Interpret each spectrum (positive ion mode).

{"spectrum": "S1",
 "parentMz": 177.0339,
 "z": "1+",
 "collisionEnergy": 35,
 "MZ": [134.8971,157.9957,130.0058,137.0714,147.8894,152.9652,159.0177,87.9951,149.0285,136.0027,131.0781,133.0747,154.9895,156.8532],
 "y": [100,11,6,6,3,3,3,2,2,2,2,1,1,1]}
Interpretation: Reads as inorganic or metal-containing ion. A better scan would help confirm this. RT = 90 s

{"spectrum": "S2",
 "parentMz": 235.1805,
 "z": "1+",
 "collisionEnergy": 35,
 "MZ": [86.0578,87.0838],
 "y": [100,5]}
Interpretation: Ion formula probably C14H23N2O+. Some main peaks are unassigned, so the spectrum may be mixed. RT = 90 s

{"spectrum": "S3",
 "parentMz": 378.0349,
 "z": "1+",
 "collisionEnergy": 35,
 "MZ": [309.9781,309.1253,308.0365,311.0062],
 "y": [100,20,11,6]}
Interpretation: Reads as inorganic or metal-containing ion. A better scan would help confirm this. RT = 92 s

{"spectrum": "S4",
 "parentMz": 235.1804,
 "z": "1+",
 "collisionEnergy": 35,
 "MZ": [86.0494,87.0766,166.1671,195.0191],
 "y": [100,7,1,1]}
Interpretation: Ion formula probably C14H23N2O+. A better scan would help confirm this. Some main peaks are unassigned, so the spectrum may be mixed. RT = 92 s

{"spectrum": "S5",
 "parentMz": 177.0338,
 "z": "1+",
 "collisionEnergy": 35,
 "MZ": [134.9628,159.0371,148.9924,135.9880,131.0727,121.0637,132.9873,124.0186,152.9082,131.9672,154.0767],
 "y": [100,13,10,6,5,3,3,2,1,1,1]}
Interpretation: Reads as inorganic or metal-containing ion. A better scan would help confirm this. RT = 92 s

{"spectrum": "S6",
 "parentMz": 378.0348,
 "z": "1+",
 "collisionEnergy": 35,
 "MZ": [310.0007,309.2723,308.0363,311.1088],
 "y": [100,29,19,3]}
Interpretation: Reads as inorganic or metal-containing ion. A better scan would help confirm this. RT = 94 s

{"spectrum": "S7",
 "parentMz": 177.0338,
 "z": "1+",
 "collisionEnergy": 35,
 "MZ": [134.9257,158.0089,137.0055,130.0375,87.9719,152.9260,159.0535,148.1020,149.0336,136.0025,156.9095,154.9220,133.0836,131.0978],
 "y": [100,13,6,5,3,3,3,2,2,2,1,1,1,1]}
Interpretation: Reads as inorganic or metal-containing ion. RT = 94 s

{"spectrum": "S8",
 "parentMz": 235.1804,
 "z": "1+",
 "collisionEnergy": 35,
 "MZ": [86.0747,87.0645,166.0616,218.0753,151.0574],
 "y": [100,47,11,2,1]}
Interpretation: Ion formula probably C14H23N2O+. A better scan would help confirm this. Some main peaks are unassigned, so the spectrum may be mixed. RT = 95 s

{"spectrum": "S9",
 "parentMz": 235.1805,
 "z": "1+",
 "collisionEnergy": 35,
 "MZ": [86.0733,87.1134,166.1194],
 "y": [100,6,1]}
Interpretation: Ion formula probably C14H23N2O+. A better scan would help confirm this. RT = 96 s

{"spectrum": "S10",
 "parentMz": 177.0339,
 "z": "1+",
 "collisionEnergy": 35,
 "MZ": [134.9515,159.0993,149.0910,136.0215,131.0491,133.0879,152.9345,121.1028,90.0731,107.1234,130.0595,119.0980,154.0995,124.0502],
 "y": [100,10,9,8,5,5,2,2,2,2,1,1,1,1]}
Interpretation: Reads as inorganic or metal-containing ion. A better scan would help confirm this. RT = 96 s

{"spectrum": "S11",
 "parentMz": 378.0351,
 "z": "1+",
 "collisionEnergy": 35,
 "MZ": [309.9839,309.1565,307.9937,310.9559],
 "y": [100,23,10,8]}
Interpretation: Reads as inorganic or metal-containing ion. RT = 97 s

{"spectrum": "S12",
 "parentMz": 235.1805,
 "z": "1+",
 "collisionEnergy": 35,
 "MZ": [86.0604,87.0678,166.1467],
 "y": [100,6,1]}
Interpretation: Ion formula probably C14H23N2O+. RT = 98 s.
Peak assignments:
86.0604 C4H8NO+ loss of C10H15N

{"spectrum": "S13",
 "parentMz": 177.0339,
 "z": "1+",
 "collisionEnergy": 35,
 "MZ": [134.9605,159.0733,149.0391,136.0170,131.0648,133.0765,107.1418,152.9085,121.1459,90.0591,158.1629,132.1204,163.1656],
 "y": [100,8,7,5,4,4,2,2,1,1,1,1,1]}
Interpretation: Reads as inorganic or metal-containing ion. A better scan would help confirm this. RT = 98 s

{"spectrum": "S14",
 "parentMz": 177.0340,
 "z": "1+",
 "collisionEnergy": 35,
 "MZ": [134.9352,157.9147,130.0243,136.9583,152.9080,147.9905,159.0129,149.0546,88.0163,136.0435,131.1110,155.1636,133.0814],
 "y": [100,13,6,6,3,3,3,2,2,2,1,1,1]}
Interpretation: Reads as inorganic or metal-containing ion. RT = 100 s

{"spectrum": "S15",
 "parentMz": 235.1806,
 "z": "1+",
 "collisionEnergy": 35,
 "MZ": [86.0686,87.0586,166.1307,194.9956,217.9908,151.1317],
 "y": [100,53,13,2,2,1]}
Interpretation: Ion formula probably C14H23N2O+. Some main peaks are unassigned, so the spectrum may be mixed. RT = 100 s

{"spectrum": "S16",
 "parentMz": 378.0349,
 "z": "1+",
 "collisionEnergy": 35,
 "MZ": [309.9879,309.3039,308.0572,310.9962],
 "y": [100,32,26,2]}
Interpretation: Reads as inorganic or metal-containing ion. A better scan would help confirm this. RT = 101 s

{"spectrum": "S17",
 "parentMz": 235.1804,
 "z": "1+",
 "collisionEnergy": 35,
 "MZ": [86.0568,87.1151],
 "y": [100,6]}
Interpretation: Ion formula probably C14H23N2O+. A better scan would help confirm this. Some main peaks are unassigned, so the spectrum may be mixed. RT = 102 s

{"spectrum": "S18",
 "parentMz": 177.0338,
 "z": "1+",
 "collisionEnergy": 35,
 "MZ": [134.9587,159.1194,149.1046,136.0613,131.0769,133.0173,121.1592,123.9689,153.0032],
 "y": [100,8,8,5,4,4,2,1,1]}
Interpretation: Reads as inorganic or metal-containing ion. A better scan would help confirm this. RT = 102 s

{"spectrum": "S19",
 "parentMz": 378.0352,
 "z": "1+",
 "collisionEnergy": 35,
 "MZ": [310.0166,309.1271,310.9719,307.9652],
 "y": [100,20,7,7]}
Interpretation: Reads as inorganic or metal-containing ion. A better scan would help confirm this. RT = 103 s

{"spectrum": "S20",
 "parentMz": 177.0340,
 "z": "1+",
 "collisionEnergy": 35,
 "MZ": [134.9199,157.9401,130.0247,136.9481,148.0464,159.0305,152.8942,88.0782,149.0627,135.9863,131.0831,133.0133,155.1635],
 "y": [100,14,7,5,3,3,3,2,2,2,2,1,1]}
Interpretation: Reads as inorganic or metal-containing ion. A better scan would help confirm this. RT = 103 s

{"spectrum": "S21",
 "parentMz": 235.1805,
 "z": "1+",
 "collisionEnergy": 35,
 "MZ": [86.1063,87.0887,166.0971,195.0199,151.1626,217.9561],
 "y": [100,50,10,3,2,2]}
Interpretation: Ion formula probably C14H23N2O+. A better scan would help confirm this. Some main peaks are unassigned, so the spectrum may be mixed. RT = 104 s

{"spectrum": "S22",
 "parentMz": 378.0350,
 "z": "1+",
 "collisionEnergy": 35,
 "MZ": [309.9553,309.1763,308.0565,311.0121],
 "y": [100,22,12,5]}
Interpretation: Reads as inorganic or metal-containing ion. A better scan would help confirm this. RT = 105 s

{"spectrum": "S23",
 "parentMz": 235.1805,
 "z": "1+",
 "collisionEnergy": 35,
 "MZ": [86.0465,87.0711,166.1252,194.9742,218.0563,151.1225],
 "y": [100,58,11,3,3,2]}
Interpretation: Ion formula probably C14H23N2O+. A better scan would help confirm this. RT = 106 s

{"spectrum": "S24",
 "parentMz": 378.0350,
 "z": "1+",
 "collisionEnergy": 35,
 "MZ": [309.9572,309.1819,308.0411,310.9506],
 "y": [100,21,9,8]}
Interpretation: Reads as inorganic or metal-containing ion. A better scan would help confirm this. RT = 107 s

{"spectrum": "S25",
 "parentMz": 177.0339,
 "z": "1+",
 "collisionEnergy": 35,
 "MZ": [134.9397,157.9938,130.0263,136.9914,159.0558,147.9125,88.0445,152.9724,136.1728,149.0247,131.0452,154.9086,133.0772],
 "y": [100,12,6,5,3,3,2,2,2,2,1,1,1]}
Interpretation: Reads as inorganic or metal-containing ion. RT = 108 s

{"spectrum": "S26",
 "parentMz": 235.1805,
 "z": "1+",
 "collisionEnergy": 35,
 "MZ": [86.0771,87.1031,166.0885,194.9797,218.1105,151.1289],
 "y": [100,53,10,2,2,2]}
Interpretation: Ion formula probably C14H23N2O+. A better scan would help confirm this. Some main peaks are unassigned, so the spectrum may be mixed. RT = 108 s

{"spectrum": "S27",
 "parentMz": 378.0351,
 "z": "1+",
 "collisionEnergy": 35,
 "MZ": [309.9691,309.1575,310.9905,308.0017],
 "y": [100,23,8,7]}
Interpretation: Reads as inorganic or metal-containing ion. A better scan would help confirm this. RT = 109 s

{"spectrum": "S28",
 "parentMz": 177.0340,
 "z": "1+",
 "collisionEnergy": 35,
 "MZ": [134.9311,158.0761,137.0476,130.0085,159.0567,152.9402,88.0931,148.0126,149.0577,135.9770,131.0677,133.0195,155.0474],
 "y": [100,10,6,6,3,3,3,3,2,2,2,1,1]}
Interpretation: Reads as inorganic or metal-containing ion. A better scan would help confirm this. RT = 110 s

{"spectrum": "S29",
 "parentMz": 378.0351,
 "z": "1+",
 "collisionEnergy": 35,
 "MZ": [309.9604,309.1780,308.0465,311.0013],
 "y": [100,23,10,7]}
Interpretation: Reads as inorganic or metal-containing ion. A better scan would help confirm this. RT = 111 s

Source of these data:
Listed for the study as a whole: Jatropha curcas, blank sample
Instrument: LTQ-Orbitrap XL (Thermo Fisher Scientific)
Sample metadata: dev stage: stage 3; isolate: KDRI2022_SE15_JC0003; tissue: fruit
Project: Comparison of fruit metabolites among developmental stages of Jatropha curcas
